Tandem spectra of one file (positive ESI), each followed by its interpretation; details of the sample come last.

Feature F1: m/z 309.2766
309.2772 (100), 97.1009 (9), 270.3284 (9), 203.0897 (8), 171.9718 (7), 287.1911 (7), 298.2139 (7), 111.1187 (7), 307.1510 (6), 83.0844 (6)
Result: Best ion formula, uncertain: C20H37O2+. This scan alone may not settle the call. Retention time: 6.9 min.

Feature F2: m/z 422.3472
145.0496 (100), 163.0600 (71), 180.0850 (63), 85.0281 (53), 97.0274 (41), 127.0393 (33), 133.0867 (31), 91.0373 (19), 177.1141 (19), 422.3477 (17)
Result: Best ion formula, uncertain: C22H48NO6+. Confidence 0.84. Retention time: 6.8 min.
Fragment ions: 422.3477 C22H48NO6+ (precursor); 180.0850 C6H14NO5+; 163.0600 C6H11O5+; 145.0496 C6H9O4+; 127.0393 C6H7O3+; 97.0274 C5H5O2+; 85.0281 C4H5O2+

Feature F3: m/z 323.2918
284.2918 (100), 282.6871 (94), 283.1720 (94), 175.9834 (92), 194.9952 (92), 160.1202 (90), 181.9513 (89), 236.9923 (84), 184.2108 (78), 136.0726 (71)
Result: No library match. No formula scored well. Retention time: 8.8 min.

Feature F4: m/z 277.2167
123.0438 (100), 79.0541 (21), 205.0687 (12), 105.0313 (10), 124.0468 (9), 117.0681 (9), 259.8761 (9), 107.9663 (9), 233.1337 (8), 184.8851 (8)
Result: Likely formula C18H28O2 ([M+H]+, ion C18H29O2+). Confidence 0.74. Retention time: 8.5 min.
Ranked candidates for C18H28O2 [M+H]+: undecyl benzoate, CCCCCCCCCCCOC(=O)c1ccccc1, p=37%; 8-methyldecyl benzoate, CCC(C)CCCCCCCOC(=O)c1ccccc1, p=5%; 3-methyldecyl benzoate, CCCCCCCC(C)CCOC(=O)c1ccccc1, p=4%; 7-methyldecyl benzoate, CCCC(C)CCCCCCOC(=O)c1ccccc1, p=3%; none of these, p=51%
Fragment ions: 123.0438 C7H7O2+; 79.0541 C6H7+

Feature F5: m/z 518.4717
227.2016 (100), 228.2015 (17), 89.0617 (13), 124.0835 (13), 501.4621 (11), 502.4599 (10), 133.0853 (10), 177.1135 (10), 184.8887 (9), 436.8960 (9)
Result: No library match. No formula scored well. Retention time: 8.6 min.

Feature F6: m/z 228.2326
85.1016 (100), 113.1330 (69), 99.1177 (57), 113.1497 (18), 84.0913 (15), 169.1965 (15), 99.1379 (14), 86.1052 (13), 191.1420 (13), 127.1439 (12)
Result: Ion formula C14H30NO+; adduct and structure open. This scan alone may not settle the call. Confidence 0.92. Retention time: 6.8 min.
Fragment ions: 113.1330 C8H17+; 99.1177 C7H15+; 85.1016 C6H13+

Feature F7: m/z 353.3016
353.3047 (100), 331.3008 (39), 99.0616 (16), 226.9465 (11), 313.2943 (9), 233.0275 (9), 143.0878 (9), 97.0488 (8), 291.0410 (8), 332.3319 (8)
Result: Ion formula C20H42NaO3+; adduct and structure open. Another ion of the same compound would help confirm this. Retention time: 8.4 min.

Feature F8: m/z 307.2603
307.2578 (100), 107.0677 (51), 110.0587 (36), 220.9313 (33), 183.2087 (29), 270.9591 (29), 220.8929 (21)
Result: Ion formula C18H36NaO2+; adduct and structure open. Another ion of the same compound would help confirm this. Retention time: 7.3 min.

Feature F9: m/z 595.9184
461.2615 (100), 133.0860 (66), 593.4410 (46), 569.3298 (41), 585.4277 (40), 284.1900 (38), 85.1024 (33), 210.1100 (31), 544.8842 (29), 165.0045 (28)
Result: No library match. No formula scored well. Fragments with one fitting formula: 85.1024 C6H13+. Retention time: 8.5 min.

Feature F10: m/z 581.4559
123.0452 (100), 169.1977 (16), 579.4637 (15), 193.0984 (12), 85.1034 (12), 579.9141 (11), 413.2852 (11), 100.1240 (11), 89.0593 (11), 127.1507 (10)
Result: Tentatively alkyl (c12-15) benzoate, CCCCCCCCCCCCOC(=O)c1ccccc1 or a related isomer (C19H30O2, [2M+H]+). Another ion of the same compound would help confirm this. Confidence 0.63. Retention time: 8.6 min.
Fragment ions: 123.0452 C7H7O2+

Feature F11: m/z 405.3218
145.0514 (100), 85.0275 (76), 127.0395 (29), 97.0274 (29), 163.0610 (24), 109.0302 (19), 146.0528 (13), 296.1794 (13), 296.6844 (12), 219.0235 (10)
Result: Likely formula C22H44O6 ([M+H]+, ion C22H45O6+). Confidence 0.94. Retention time: 6.8 min.
Ranked candidates for C22H44O6 [M+H]+: 2-hexadecoxy-6-(hydroxymethyl)oxane-3,4,5-triol, CCCCCCCCCCCCCCCCOC1OC(CO)C(O)C(O)C1O, p=49%; none of these, p=51%
Fragment ions: 163.0610 C6H11O5+; 127.0395 C6H7O3+; 97.0274 C5H5O2+; 85.0275 C4H5O2+

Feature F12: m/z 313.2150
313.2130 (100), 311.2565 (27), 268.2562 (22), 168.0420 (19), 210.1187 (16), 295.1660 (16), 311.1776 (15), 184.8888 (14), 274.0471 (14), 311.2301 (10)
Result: Ion formula C19H30NaO2+; adduct and structure open. Another ion of the same compound would help confirm this. Retention time: 8.6 min.

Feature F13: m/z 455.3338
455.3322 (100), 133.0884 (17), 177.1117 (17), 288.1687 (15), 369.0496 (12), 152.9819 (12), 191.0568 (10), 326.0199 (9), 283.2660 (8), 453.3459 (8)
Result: Ion formula C24H48NaO6+; adduct and structure open. Another ion of the same compound would help confirm this. Retention time: 7.4 min.

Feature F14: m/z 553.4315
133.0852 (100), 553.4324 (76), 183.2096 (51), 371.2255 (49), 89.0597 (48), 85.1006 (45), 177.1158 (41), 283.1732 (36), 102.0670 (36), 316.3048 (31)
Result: Best ion formula, uncertain: C29H61O9+. Much of the strong signal is not assigned to this ion. Retention time: 7.1 min.

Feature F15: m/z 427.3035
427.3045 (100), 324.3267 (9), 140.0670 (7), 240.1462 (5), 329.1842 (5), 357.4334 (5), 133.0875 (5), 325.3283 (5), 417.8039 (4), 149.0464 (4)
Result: Best ion formula, uncertain: C22H44NaO6+. Another ion of the same compound would help confirm this. Retention time: 6.8 min.

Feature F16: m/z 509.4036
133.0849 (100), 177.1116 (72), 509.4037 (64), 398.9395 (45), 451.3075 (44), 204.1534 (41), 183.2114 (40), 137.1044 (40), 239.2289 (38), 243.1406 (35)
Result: Best ion formula, uncertain: C27H57O8+. Another ion of the same compound would help confirm this. Much of the strong signal is not assigned to this ion. Retention time: 7.3 min.

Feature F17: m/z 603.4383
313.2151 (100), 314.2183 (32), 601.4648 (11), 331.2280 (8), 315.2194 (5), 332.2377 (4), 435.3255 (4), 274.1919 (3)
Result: Tentatively alkyl (c12-15) benzoate, CCCCCCCCCCCCOC(=O)c1ccccc1 or a related isomer (C19H30O2, [2M+Na]+). Another ion of the same compound would help confirm this. Confidence 0.66. Retention time: 8.6 min.
Fragment ions: 331.2280 C21H31O3+

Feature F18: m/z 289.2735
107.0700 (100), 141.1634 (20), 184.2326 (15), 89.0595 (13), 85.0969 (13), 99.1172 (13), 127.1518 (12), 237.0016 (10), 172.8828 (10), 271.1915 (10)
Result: Best ion formula, uncertain: C17H37O3+. This spectrum alone may not be enough to confirm it. Confidence 0.61. Retention time: 7.2 min.
Fragment ions: 141.1634 C10H21+; 107.0700 C4H11O3+; 99.1172 C7H15+

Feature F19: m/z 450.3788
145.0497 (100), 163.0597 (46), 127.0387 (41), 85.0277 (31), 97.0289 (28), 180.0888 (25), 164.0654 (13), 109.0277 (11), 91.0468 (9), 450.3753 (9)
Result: Best ion formula, uncertain: C24H52NO6+. Confidence 0.54. Retention time: 7.5 min.
Ranked candidates for C24H48O6 [M+NH4]+: Octadecyl D-glucoside, CCCCCCCCCCCCCCCCCCOC1OC(CO)C(O)C(O)C1O, p=14%; CC(C)CCCC(C)CCCC(C)CCCC(C)OC1OC(CO)C(O)C(O)C1O, p=6%; 2-(hydroxymethyl)-6-(16-methylheptadecoxy)oxane-3,4,5-triol, CC(C)CCCCCCCCCCCCCCCOC1OC(CO)C(O)C(O)C1O, p=5%; none of these, p=75%
Fragment ions: 450.3753 C24H52NO6+ (precursor); 163.0597 C6H11O5+; 145.0497 C6H9O4+; 127.0387 C6H7O3+; 109.0277 C6H5O2+; 97.0289 C5H5O2+; 85.0277 C4H5O2+

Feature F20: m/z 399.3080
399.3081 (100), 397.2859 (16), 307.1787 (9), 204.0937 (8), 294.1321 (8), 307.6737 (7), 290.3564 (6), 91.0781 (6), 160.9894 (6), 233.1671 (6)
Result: Ion formula C21H44NaO5+; adduct and structure open. Another ion of the same compound would help confirm this. Retention time: 6.8 min.

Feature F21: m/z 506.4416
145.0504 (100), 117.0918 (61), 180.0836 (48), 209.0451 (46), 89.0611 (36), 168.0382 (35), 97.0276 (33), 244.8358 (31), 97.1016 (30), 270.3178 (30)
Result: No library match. No formula scored well. Fragments with one fitting formula: 117.0918 C6H13O2+, 97.1016 C7H13+. Retention time: 8.8 min.

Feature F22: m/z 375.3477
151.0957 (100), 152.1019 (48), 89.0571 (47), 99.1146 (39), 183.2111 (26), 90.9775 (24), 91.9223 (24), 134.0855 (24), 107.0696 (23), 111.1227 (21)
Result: Likely formula C22H46O4 ([M+H]+, ion C22H47O4+). Much of the strong signal is not assigned to this ion. Retention time: 8.3 min.

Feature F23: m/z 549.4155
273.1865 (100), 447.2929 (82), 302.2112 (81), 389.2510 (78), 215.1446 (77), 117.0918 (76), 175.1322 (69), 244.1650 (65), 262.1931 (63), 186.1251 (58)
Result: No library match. No formula scored well. Fragments with one fitting formula: 117.0918 C6H13O2+. Retention time: 7.4 min.

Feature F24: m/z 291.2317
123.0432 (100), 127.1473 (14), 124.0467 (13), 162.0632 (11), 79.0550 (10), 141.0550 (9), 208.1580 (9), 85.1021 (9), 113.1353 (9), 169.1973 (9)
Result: Likely alkyl (c12-15) benzoate, CCCCCCCCCCCCOC(=O)c1ccccc1 or a close isomer (C19H30O2, [M+H]+). Confidence 0.72. Retention time: 8.6 min.
Ranked candidates for C19H30O2 [M+H]+: alkyl (c12-15) benzoate, CCCCCCCCCCCCOC(=O)c1ccccc1, p=72%; none of these, p=28%
Fragment ions: 127.1473 C9H19+; 123.0432 C7H7O2+; 85.1021 C6H13+; 79.0550 C6H7+

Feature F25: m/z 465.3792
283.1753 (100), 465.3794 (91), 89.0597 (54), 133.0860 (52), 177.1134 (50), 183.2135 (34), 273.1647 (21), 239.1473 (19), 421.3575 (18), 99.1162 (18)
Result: Best ion formula, uncertain: C25H53O7+. Retention time: 7.1 min.

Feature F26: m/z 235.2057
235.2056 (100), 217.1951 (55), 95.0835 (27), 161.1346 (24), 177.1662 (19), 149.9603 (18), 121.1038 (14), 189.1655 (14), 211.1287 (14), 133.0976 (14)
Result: Ion formula C16H27O+; adduct and structure open. Much of the strong signal is not assigned to this ion. Retention time: 7.2 min.

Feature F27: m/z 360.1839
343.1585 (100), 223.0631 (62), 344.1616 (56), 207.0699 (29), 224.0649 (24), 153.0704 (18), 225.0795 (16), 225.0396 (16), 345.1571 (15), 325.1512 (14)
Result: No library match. Candidate ion formulas, none certain: C20H27ClN3O+, score 0.40. Mass differences fit NH3 to 343.1585. Retention time: 7.5 min.

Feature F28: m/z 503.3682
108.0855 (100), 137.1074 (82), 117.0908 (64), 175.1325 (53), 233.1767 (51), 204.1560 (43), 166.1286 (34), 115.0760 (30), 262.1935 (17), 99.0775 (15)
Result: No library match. No formula scored well. Fragments with one fitting formula: 137.1074 C8H13N2+. Retention time: 7.1 min.

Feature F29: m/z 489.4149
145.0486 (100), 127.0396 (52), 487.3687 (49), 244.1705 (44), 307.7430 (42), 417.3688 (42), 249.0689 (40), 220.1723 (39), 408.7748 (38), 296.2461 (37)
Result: Best ion formula, uncertain: C28H57O6+. Much of the strong signal is not assigned to this ion. Retention time: 8.8 min.

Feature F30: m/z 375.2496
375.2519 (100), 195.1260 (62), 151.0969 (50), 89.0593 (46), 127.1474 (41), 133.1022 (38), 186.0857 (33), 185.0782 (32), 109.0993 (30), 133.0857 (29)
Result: Best ion formula, uncertain: C21H36NaO4+. Another ion of the same compound would help confirm this. Confidence 0.77. Retention time: 6.8 min.
Fragment ions: 375.2519 C21H36NaO4+ (precursor); 185.0782 C7H14NaO4+; 151.0969 C6H15O4+; 133.1022 C10H13+; 127.1474 C9H19+

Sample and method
Source given for the study: Homo sapiens
MS platform: maXis
Study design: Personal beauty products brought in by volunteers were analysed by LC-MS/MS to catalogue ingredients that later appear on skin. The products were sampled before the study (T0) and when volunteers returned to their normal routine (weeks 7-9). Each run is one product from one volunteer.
Method: UPLC-Q-TOF maXis positive mode
Material: personal beauty product
Study: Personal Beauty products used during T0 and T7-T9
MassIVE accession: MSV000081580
